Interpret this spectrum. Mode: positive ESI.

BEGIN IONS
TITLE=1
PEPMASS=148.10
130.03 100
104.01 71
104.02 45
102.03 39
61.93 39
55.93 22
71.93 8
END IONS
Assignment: Reads as inorganic or metal-containing ion. A better scan would help confirm this. Observed at 96 s.

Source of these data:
Instrument: ABI Sciex 5600 TripleTOF
Study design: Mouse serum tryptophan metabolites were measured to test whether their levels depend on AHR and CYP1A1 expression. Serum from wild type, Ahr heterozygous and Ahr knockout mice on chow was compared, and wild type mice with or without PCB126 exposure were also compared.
Run type: standard
Sample: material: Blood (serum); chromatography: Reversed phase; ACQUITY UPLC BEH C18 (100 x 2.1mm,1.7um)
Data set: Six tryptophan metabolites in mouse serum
